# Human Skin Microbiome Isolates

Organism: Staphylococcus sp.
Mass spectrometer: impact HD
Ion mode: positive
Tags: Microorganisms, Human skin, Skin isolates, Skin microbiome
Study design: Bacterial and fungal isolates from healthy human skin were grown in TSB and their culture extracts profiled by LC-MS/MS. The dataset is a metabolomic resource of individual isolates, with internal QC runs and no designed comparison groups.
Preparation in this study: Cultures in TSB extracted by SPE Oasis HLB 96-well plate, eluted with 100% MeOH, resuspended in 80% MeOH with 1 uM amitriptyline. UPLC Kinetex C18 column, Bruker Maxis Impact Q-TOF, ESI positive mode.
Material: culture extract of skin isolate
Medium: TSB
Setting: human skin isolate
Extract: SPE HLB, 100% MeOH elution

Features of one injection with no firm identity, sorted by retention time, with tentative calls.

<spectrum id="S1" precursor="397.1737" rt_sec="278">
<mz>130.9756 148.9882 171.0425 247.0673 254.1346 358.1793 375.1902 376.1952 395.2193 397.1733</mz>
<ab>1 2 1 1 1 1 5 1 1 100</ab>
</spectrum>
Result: Best ion formula, uncertain: C20H26N2NaO5+. This scan alone may not settle the call.

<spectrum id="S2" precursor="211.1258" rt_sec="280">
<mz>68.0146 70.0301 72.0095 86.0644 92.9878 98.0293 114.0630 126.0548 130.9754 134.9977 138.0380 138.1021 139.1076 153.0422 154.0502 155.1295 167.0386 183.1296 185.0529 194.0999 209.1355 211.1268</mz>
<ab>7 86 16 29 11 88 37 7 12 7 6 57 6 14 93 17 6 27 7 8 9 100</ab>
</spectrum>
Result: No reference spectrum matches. No confident formula. Losses from the precursor: CO to 183.1296.

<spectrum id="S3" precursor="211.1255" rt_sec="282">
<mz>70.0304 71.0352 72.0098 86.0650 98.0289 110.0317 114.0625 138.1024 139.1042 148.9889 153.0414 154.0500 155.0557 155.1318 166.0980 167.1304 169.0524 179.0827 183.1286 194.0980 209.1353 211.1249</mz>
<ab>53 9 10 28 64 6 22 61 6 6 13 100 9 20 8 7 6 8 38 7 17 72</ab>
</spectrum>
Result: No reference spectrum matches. No confident formula.

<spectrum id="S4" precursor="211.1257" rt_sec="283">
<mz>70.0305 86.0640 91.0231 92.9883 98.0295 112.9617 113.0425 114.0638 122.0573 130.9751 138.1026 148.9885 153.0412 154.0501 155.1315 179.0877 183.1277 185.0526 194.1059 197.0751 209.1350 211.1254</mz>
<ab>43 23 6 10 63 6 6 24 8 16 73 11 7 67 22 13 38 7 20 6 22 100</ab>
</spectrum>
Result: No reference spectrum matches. No confident formula.

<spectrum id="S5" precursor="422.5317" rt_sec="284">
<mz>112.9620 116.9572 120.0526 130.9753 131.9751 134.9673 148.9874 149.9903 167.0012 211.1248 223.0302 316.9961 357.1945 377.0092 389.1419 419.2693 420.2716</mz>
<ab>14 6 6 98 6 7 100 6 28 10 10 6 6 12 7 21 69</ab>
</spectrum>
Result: Likely inorganic or metal-containing ion. (p = 0.80)

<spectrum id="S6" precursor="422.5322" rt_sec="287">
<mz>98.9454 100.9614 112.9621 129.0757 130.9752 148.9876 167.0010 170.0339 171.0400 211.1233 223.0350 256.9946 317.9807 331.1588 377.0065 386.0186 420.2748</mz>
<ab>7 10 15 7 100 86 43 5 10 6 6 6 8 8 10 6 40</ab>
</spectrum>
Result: Likely inorganic or metal-containing ion. (p = 0.80)

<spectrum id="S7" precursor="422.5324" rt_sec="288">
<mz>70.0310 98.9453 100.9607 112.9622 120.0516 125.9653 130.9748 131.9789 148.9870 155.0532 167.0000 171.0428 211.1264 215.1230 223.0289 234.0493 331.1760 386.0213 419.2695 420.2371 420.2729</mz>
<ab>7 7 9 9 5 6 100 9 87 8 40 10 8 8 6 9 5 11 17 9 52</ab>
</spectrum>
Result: Likely inorganic or metal-containing ion. (p = 0.80)

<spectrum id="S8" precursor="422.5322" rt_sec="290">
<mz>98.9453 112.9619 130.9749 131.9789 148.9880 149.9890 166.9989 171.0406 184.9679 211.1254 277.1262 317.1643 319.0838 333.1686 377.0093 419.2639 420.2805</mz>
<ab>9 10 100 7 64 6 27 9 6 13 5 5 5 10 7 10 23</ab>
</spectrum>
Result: Likely inorganic or metal-containing ion. (p = 0.80)
